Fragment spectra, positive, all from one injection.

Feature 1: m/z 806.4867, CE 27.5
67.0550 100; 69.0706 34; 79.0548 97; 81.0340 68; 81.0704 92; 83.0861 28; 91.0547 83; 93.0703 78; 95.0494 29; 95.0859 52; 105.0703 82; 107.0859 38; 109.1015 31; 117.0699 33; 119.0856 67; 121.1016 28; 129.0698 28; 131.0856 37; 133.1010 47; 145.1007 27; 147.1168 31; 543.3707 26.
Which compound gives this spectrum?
Low-mass fragments fit 147.1168 C11H15+, 133.1010 C10H13+, 131.0856 C10H11+, 129.0698 C10H9+, 121.1016 C9H13+, 119.0856 C9H11+, 117.0699 C9H9+, 109.1015 C8H13+, 107.0859 C8H11+, 105.0703 C8H9+, 95.0859 C7H11+, 95.0494 C6H7O+, 93.0703 C7H9+, 91.0547 C7H7+, 83.0861 C6H11+, 81.0704 C6H9+, 81.0340 C5H5O+, 79.0548 C6H7+.

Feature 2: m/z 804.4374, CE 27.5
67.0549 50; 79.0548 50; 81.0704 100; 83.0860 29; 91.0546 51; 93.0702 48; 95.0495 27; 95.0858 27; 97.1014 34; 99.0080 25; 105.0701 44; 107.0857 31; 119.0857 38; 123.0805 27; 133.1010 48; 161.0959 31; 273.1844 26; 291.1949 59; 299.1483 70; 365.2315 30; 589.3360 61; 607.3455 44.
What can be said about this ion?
Low-mass fragments fit 133.1010 C10H13+, 123.0805 C8H11O+, 119.0857 C9H11+, 107.0857 C8H11+, 105.0701 C8H9+, 99.0080 C4H3O3+, 97.1014 C7H13+, 95.0858 C7H11+, 95.0495 C6H7O+, 93.0702 C7H9+, 91.0546 C7H7+, 83.0860 C6H11+, 81.0704 C6H9+, 79.0548 C6H7+.

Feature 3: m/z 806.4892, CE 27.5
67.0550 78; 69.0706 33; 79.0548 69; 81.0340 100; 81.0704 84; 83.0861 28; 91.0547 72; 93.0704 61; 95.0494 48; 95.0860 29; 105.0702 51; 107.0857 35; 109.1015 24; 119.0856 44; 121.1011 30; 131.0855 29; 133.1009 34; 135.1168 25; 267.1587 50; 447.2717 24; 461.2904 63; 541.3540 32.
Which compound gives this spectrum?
Low-mass fragments fit 135.1168 C10H15+, 133.1009 C10H13+, 131.0855 C10H11+, 121.1011 C9H13+, 119.0856 C9H11+, 109.1015 C8H13+, 107.0857 C8H11+, 105.0702 C8H9+, 95.0860 C7H11+, 95.0494 C6H7O+, 93.0704 C7H9+, 91.0547 C7H7+, 83.0861 C6H11+, 81.0704 C6H9+, 81.0340 C5H5O+, 79.0548 C6H7+.

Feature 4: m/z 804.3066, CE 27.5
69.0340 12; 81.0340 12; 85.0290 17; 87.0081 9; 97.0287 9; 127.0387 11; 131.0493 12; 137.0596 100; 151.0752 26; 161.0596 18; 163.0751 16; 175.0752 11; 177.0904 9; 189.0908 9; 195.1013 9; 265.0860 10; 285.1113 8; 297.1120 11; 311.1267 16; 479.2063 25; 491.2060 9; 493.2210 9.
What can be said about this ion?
Low-mass fragments fit 127.0387 C6H7O3+, 97.0287 C5H5O2+, 87.0081 C3H3O3+, 85.0290 C4H5O2+, 81.0340 C5H5O+, 69.0340 C4H5O+.

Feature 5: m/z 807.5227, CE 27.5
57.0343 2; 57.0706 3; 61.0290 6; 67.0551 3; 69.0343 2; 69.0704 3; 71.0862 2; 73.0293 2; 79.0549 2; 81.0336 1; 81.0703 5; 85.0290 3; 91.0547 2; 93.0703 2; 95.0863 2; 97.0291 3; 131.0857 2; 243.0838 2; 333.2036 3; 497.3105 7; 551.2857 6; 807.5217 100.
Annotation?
Low-mass fragments fit 131.0857 C10H11+, 93.0703 C7H9+, 91.0547 C7H7+, 85.0290 C4H5O2+, 81.0703 C6H9+, 81.0336 C5H5O+, 69.0704 C5H9+.

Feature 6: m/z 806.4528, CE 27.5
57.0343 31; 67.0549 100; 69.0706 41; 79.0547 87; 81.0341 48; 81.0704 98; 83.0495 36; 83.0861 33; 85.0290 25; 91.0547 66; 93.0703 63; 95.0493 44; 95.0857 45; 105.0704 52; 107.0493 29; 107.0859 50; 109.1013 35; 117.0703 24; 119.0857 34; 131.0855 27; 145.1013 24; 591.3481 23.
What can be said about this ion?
Tentative composition C39H68NO16+.
Peak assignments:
- 145.1013 = C11H13+
- 131.0855 = C10H11+
- 119.0857 = C9H11+
- 117.0703 = C9H9+
- 109.1013 = C8H13+
- 107.0859 = C8H11+
- 107.0493 = C7H7O+
- 105.0704 = C8H9+
- 95.0857 = C7H11+
- 95.0493 = C6H7O+
- 93.0703 = C7H9+
- 91.0547 = C7H7+
- 85.0290 = C4H5O2+
- 83.0861 = C6H11+
- 83.0495 = C5H7O+
- 81.0704 = C6H9+
- 81.0341 = C5H5O+
- 79.0547 = C6H7+
- 69.0706 = C5H9+
- 67.0549 = C5H7+
- 57.0343 = C3H5O+

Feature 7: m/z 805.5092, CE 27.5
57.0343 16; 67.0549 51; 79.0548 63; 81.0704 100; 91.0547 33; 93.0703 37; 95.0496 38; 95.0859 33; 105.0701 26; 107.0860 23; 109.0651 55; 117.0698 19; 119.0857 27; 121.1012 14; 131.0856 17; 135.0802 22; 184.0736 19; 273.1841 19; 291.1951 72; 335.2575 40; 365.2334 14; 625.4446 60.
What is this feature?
Tentative composition C45H73O12+.
Peak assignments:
- 625.4446 = C39H61O6+
- 365.2334 = C21H33O5+
- 335.2575 = C21H35O3+
- 291.1951 = C18H27O3+
- 184.0736 = C9H12O4+•
- 135.0802 = C9H11O+
- 131.0856 = C10H11+
- 121.1012 = C9H13+
- 119.0857 = C9H11+
- 117.0698 = C9H9+
- 109.0651 = C7H9O+
- 107.0860 = C8H11+
- 105.0701 = C8H9+
- 95.0859 = C7H11+
- 95.0496 = C6H7O+
- 93.0703 = C7H9+
- 91.0547 = C7H7+
- 81.0704 = C6H9+
- 79.0548 = C6H7+
- 67.0549 = C5H7+
- 57.0343 = C3H5O+

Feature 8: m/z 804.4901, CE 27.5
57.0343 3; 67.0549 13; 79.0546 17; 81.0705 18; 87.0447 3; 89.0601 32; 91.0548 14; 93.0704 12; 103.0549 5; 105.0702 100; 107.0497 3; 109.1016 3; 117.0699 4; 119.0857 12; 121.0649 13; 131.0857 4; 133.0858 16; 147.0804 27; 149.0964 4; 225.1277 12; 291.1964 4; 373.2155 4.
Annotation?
Tentative composition C44H70NO12+.
Peak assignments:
- 225.1277 = C16H17O+
- 149.0964 = C10H13O+
- 147.0804 = C10H11O+
- 121.0649 = C8H9O+
- 119.0857 = C9H11+
- 105.0702 = C8H9+
- 103.0549 = C8H7+
- 93.0704 = C7H9+
- 91.0548 = C7H7+
- 81.0705 = C6H9+
- 79.0546 = C6H7+
- 67.0549 = C5H7+

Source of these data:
Species named by the depositors: Alsophila spinulosa
MS platform: Q Exactive
Dataset: Reference metabolome of Alsophila spinulosa, several tissues, redundant spectra removed
